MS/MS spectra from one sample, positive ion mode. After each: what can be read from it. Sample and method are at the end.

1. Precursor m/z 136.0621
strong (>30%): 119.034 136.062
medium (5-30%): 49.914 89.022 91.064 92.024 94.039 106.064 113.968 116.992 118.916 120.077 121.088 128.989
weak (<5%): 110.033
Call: Ion formula C5H6N5+; adduct and structure open. Retention time: 22 s.

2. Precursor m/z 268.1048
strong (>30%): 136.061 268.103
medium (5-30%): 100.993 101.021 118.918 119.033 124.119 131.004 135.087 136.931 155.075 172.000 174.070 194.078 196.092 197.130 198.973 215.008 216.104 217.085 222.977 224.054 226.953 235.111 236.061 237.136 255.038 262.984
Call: Ion formula C10H14N5O4+; adduct and structure open. A better scan would help confirm this. Much of the strong signal is not assigned to this ion. Retention time: 29 s.

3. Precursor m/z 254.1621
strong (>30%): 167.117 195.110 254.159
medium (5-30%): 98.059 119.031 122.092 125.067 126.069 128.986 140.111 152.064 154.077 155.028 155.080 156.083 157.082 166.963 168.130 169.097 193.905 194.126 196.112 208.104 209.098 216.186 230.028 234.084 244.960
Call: Ion formula C11H20N5O2+; adduct and structure open. A better scan would help confirm this. Retention time: 32 s.

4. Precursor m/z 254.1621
strong (>30%): 195.112 [C10H15N2O2+] 254.160 [C11H20N5O2+ (precursor)]
medium (5-30%): 98.058 125.070 [C6H9N2O+] 154.075 167.115 168.119 196.114
weak (<5%): 126.071 194.127 [C10H16N3O+] 237.133 [C11H17N4O2+] 238.133
Call: Tentatively Verpacamide A, NC(N)=NCCCC1NC(=O)C2CCCN2C1=O or a related isomer (C11H19N5O2, [M+H]+). Class: Carboxylic acids and derivatives. Retention time: 39 s.
Chance of each structure for C11H19N5O2 [M+H]+: Verpacamide A, NC(N)=NCCCC1NC(=O)C2CCCN2C1=O (0.64); none of these (0.36)

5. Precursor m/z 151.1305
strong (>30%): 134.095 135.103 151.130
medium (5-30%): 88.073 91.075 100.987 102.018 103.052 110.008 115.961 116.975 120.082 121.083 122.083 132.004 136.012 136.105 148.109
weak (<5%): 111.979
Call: Low-mass fragments fit 91.075 C4H11O2+. Formula: undetermined. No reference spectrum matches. Retention time: 39 s.

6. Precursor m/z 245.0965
strong (>30%): 120.081 [C8H10N+] 166.085 [C9H12NO2+] 181.095 [C9H13N2O2+]
medium (5-30%): 107.050 [C7H7O+] 111.057 [C5H7N2O+] 116.960 122.094 [C8H12N+] 125.021 125.069 [C6H9N2O+] 129.099 136.930 141.065 [C6H9N2O2+] 154.942 156.995 [C6H5O3S+] 161.976 162.976 164.088 167.086 169.009 171.124 177.013 179.029 [C8H7N2OS+] 182.097 189.126 190.902 210.151 226.067 243.135
Call: Likely formula C10H16N2O3S ([M+H]+, ion C10H17N2O3S+). A better scan would help confirm this. Retention time: 42 s.
Chance of each structure for C10H16N2O3S [M+H]+: Cyclo(L-Pro-OMet), C[S+]([O-])CCC1NC(=O)C2CCCN2C1=O (0.17); CS(=O)CCN1CC(=O)N2CCCC2C1=O (0.03); none of these (0.80)

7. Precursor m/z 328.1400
strong (>30%): 310.129 [C15H20NO6+]
medium (5-30%): 107.058 115.037 [C5H7O3+] 120.080 [C8H10N+] 127.034 132.082 136.930 152.055 [C4H10NO5+] 166.086 [C9H12NO2+] 168.091 169.097 170.043 [C7H8NO4+] 187.104 198.086 204.033 223.040 228.946 240.998 244.098 [C14H14NO3+] 253.018 264.119 264.148 267.132 282.130 [C14H20NO5+] 285.274 286.288 292.124 311.128
Call: Ion formula probably C15H22NO7+. Retention time: 43 s.

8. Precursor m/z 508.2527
strong (>30%): 110.070 [C5H8N3+] 508.247 [C22H34N7O7+ (precursor)]
medium (5-30%): 120.086 154.934 157.082 169.058 181.109 209.101 227.113 228.115 232.034 254.149 [C12H20N3O3+] 270.136 [C14H16N5O+] 275.095 279.034 [C10H7N4O6+] 324.929 391.201 [C19H27N4O5+] 419.204 [C19H27N6O5+] 437.206 [C20H29N4O7+] 450.135 472.139 477.734 490.241 [C22H32N7O6+]
weak (<5%): 93.042 96.962 99.984 113.071 [C5H9N2O+] 301.110
Call: Likely formula C22H33N7O7 ([M+H]+, ion C22H34N7O7+). Class: Polypeptides. A better scan would help confirm this. Retention time: 153 s.
Chance of each structure for C22H33N7O7 [M+H]+: CC(C)CC(NC(=O)CNC(=O)C1CCC(=O)N1)C(=O)NC(Cc1cnc[nH]1)C(=O)NC(C)C(=O)O (in silico) (0.06); CCC(C)C(NC(=O)CNC(=O)C1CCC(=O)N1)C(=O)NC(Cc1cnc[nH]1)C(=O)NC(C)C(=O)O (in silico) (0.04); none of these (0.90)

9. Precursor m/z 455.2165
strong (>30%): 215.138 [C10H19N2O3+]
medium (5-30%): 102.048 158.958 167.079 169.130 181.091 216.140 216.842 241.082 [C10H13N2O5+] 259.043 [C10H11O8+] 262.156 263.082 270.876 286.131 296.956 307.135 [C13H23O8+] 338.129 339.137 [C19H19N2O4+] 340.165 [C19H22N3O3+] 360.150 381.172 [C17H25N4O6+] 398.039 402.998 410.157 [C18H24N3O8+] 415.974 434.001 434.150 455.211 [C20H31N4O8+ (precursor)]
Call: Likely formula C20H30N4O8 ([M+H]+, ion C20H31N4O8+). Class: Polypeptides. A better scan would help confirm this. Retention time: 156 s.
Chance of each structure for C20H30N4O8 [M+H]+: CC(C)C(NC(=O)C1CCCN1C(=O)C(CCC(=O)O)NC(=O)C1CCC(=O)N1)C(=O)O (in silico) (0.18); none of these (0.82)

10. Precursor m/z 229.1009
strong (>30%): 181.096 [C9H13N2O2+]
medium (5-30%): 125.071 [C6H9N2O+] 154.942 182.100 186.957 229.101 [C10H17N2O2S+ (precursor)]
Call: Likely formula C10H16N2O2S ([M+H]+, ion C10H17N2O2S+). A better scan would help confirm this. Retention time: 159 s.
Chance of each structure for C10H16N2O2S [M+H]+: cyclo(methionylpropyl), CSCCC1NC(=O)C2CCCN2C1=O (0.31); none of these (0.69)

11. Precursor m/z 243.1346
strong (>30%): 197.126 [C10H17N2O2+] 243.132 [C11H19N2O4+ (precursor)]
medium (5-30%): 97.994 105.070 [C8H9+] 114.922 132.099 133.103 141.067 [C6H9N2O2+] 149.104 155.083 [C7H11N2O2+] 159.006 160.992 163.014 167.040 182.900 184.059 [C8H10NO4+] 197.016 198.130 199.142 [C10H19N2O2+] 203.971 205.072 210.139 220.063 226.133 241.088
weak (<5%): 197.254
Call: Likely formula C11H18N2O4 ([M+H]+, ion C11H19N2O4+). Class: Carboxylic acids and derivatives. Retention time: 174 s.
Chance of each structure for C11H18N2O4 [M+H]+: Pyroglutamylleucine, CC(C)CC(NC(=O)C1CCC(=O)N1)C(=O)O (0.19); PyroglutamylIsoleucine, CCC(C)C(NC(=O)C1CCC(=O)N1)C(=O)O (0.06); none of these (0.75)

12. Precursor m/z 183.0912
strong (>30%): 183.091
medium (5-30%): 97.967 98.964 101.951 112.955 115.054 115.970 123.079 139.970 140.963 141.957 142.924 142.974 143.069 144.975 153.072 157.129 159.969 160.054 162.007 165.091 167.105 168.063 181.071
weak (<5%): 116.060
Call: Ion formula C12H11N2+; adduct and structure open. A better scan would help confirm this. Retention time: 205 s.

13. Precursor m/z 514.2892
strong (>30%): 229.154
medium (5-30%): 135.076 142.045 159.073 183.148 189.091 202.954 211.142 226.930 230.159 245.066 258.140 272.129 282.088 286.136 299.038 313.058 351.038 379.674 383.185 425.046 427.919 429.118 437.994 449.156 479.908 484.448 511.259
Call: Formula: undetermined. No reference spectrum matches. Retention time: 216 s.

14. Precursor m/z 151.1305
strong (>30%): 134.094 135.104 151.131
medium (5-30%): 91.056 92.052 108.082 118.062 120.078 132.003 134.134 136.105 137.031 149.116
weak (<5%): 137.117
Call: Low-mass fragments fit 149.116 C7H17O3+. Formula: undetermined. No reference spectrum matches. Retention time: 243 s.

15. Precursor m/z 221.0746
strong (>30%): 177.046 [C9H9N2S+] 221.073 [C11H13N2OS+ (precursor)]
medium (5-30%): 88.015 109.012 [C6H5S+] 117.056 118.067 123.011 134.007 [C7H4NS+] 136.021 [C7H6NS+] 149.015 150.034 168.921 176.035 178.040 188.034 203.062 [C11H11N2S+]
weak (<5%): 118.920 134.947 136.968 137.028 144.069 167.025 [C7H7N2OS+] 175.035 180.992 189.056 193.034 194.041 196.947
Call: [M+H]+ of C11H12N2OS; best candidate, uncertain: 2-(4-Morpholinyl)benzothiazole, c1ccc2sc(N3CCOCC3)nc2c1. A better scan would help confirm this. Retention time: 313 s.
Chance of each structure for C11H12N2OS [M+H]+: 2-(4-Morpholinyl)benzothiazole, c1ccc2sc(N3CCOCC3)nc2c1 (0.59); none of these (0.41)

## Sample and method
Organism: Streptococcus mitis
Acquired on: maXis
Sample: material: biofilm extract
Title: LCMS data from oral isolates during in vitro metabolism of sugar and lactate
